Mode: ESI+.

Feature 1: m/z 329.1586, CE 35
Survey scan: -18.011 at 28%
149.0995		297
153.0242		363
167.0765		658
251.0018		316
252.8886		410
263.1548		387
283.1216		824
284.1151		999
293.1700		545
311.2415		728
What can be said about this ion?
Tentative composition C16H25O7+. Possibly formed in the source. Much of the strong signal is not assigned to this ion. Elutes at 1880 s.

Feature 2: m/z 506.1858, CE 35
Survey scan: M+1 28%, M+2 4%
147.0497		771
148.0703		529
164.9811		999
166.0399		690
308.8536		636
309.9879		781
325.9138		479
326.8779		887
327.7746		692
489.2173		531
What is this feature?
The ion is C21H32NO13+. This scan alone may not settle the call. Much of the strong signal is not assigned to this ion. Elutes at 1880 s.

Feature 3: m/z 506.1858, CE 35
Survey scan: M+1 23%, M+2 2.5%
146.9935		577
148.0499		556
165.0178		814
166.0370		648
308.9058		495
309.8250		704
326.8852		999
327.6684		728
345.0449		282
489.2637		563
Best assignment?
The ion is C21H32NO13+. This scan alone may not settle the call. Much of the strong signal is not assigned to this ion. Elutes at 1881 s.

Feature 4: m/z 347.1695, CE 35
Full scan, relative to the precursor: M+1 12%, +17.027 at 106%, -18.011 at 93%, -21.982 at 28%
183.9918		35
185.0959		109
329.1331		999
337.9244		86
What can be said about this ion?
Tentative composition C16H27O8+. Possibly formed in the source. Much of the strong signal is not assigned to this ion. Elutes at 1883 s.

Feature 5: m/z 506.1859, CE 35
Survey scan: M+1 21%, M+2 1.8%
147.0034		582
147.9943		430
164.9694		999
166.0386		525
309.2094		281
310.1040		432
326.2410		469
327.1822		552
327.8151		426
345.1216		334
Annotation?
The ion is C21H32NO13+. This scan alone may not settle the call. Much of the strong signal is not assigned to this ion. Elutes at 1884 s.

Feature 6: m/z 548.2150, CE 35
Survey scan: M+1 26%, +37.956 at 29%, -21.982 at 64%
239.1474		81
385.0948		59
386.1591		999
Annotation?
Candidate ion formulas, none certain: C31H31N3NaO5+, score 0.61. If right, neutral C31H31N3O5, [M+Na]+. Elutes at 1888 s.

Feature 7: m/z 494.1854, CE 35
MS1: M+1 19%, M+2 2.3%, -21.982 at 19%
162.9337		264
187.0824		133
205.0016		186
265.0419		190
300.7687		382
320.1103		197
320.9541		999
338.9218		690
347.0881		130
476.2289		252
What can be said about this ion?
The ion is C20H32NO13+. This scan alone may not settle the call. Much of the strong signal is not assigned to this ion. Elutes at 1902 s.

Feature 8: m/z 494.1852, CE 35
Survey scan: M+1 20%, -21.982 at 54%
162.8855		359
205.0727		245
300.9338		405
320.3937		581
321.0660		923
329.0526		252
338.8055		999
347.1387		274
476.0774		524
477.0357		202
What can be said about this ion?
Tentative composition C20H32NO13+. This scan alone may not settle the call. Much of the strong signal is not assigned to this ion. Elutes at 1906 s.

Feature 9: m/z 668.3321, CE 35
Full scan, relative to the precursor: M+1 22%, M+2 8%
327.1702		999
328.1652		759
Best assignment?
Candidate ion formulas, none certain: C39H46N3O7+, score 0.16. Elutes at 1916 s.

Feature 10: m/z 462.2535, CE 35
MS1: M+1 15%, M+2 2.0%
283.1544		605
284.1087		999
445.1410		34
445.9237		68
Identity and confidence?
Candidate ion formulas, none certain: C22H42NO5P2+, score 0.08. Elutes at 1930 s.

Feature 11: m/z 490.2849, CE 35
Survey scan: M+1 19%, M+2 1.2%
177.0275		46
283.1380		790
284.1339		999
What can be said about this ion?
Candidate ion formulas, none certain: C20H44NO12+, score 0.52. If right, neutral C20H40O12, [M+NH4]+. Elutes at 1932 s.

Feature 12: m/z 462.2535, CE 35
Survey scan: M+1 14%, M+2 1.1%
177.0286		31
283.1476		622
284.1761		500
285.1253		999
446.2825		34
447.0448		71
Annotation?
Candidate ion formulas, none certain: C31H32N3O+, score 0.61. If right, neutral C31H31N3O, [M+H]+. Elutes at 1941 s.

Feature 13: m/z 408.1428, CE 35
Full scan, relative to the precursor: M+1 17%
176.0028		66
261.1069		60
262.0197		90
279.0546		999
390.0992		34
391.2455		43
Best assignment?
Not annotated. Elutes at 1948 s.

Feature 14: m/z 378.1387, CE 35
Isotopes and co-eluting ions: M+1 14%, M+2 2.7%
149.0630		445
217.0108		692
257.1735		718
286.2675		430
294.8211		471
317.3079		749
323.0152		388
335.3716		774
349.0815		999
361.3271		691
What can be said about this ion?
No annotation. Elutes at 1982 s.

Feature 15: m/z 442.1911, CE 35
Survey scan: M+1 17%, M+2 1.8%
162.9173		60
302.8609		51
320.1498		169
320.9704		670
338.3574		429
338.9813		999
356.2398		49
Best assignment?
The ion is C17H32NO12+. This scan alone may not settle the call. Much of the strong signal is not assigned to this ion. Elutes at 1990 s.

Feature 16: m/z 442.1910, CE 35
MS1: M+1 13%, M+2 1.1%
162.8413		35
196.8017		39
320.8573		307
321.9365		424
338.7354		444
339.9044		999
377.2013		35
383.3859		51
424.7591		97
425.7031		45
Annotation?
The ion is C17H32NO12+. This scan alone may not settle the call. Much of the strong signal is not assigned to this ion. Elutes at 1997 s.

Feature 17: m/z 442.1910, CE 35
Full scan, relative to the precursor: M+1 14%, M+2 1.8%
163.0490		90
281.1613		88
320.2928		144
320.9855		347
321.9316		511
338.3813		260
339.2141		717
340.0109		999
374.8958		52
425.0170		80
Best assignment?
The ion is C17H32NO12+. This scan alone may not settle the call. Much of the strong signal is not assigned to this ion. Elutes at 1998 s.

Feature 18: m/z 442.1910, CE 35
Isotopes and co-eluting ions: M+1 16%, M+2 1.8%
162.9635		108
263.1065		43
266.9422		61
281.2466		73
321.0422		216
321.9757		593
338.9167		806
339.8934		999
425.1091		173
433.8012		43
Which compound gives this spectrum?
The ion is C17H32NO12+. This scan alone may not settle the call. Much of the strong signal is not assigned to this ion. Elutes at 2000 s.

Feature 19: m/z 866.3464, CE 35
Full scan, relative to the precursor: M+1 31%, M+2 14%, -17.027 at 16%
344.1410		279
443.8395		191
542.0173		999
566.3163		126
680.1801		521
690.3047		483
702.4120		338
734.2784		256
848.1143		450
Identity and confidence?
Tentative composition C34H60NO24+. Another ion of the same compound would help confirm this. Much of the strong signal is not assigned to this ion. Elutes at 2003 s.

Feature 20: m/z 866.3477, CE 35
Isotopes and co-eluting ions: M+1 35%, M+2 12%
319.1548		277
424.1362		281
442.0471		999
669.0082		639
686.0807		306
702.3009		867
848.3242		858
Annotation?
Tentative composition C34H60NO24+. Another ion of the same compound would help confirm this. Elutes at 2004 s.

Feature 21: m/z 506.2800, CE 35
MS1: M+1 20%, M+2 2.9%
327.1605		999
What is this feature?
Candidate ion formulas, none certain: C24H46NO6P2+, score 0.09. Elutes at 2019 s.

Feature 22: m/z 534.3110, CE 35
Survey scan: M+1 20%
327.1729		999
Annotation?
Candidate ion formulas, none certain: C26H50NO6P2+, score 0.46. Elutes at 2022 s.

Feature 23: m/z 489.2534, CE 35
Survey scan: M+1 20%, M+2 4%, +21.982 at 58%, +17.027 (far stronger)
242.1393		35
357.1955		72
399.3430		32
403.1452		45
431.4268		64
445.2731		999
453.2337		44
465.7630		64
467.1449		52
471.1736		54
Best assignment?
Candidate ion formulas, none certain: C24H43O6P2+, score 0.18. Elutes at 2026 s.

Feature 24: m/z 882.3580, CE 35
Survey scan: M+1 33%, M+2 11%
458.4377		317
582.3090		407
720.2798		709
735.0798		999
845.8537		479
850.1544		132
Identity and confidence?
The ion is C38H60NO22+. Another ion of the same compound would help confirm this. Much of the strong signal is not assigned to this ion. Elutes at 2034 s.

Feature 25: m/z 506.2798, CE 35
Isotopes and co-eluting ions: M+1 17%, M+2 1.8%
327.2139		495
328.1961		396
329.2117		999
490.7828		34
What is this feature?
Candidate ion formulas, none certain: C24H44NO8S+, score 0.11. Elutes at 2034 s.

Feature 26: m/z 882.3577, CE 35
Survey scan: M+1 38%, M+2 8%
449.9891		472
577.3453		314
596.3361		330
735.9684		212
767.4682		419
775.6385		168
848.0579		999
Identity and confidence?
The ion is C38H60NO22+. Another ion of the same compound would help confirm this. Much of the strong signal is not assigned to this ion. Elutes at 2036 s.

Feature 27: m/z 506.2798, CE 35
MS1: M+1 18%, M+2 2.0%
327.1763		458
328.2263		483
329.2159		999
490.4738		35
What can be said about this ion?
Candidate ion formulas, none certain: C24H44NO8S+, score 0.13. Elutes at 2036 s.

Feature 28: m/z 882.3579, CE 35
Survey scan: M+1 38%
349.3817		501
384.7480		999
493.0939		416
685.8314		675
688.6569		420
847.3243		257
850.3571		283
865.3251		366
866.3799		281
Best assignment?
The ion is C38H60NO22+. Another ion of the same compound would help confirm this. Much of the strong signal is not assigned to this ion. Elutes at 2038 s.

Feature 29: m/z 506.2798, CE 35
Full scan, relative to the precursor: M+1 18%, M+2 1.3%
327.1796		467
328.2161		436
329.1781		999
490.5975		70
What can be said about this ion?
Candidate ion formulas, none certain: C24H46NO6P2+, score 0.23. Elutes at 2039 s.

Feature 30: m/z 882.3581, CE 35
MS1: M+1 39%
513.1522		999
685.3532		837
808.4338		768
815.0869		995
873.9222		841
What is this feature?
The ion is C38H60NO22+. Another ion of the same compound would help confirm this. Much of the strong signal is not assigned to this ion. Elutes at 2040 s.

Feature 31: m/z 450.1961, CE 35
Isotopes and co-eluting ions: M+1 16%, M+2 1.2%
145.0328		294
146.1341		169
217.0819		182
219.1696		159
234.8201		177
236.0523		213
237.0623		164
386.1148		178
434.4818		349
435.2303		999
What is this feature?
The ion is C19H32NO11+. This scan alone may not settle the call. Much of the strong signal is not assigned to this ion. Elutes at 2045 s.

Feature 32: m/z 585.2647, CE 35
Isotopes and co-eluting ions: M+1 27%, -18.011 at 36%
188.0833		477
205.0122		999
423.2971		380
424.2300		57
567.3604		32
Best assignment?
No confident match or formula. Elutes at 2063 s.

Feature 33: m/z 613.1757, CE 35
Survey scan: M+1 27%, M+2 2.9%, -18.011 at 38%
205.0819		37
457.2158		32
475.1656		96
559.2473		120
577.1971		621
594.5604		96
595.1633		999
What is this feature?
Tentative composition C27H33O16+. This scan alone may not settle the call. Elutes at 2069 s.
Chance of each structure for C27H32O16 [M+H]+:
O=C(CC(=O)c1c(O)c(C2OC(CO)C(O)C(O)C2O)c(O)c(C2OC(CO)C(O)C(O)C2O)c1O)c1ccc(O)cc1 0.12
something else 0.88

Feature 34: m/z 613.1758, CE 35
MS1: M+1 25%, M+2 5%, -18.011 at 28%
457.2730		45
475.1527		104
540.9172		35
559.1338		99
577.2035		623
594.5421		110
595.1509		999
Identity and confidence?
Tentative composition C27H33O16+. This scan alone may not settle the call. Much of the strong signal is not assigned to this ion. Elutes at 2071 s.

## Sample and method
Listed for the study as a whole: Petroselinum crispum, blank sample
Instrument: LTQ-FT (Thermo Fisher Scientific)
Run details: organism: Petroselinum crispum; cultivar: Paramount; treatment: greenhouse grown, 34S labeled; tissue: shoot
Study: LC-MS analysis of parsley
Repository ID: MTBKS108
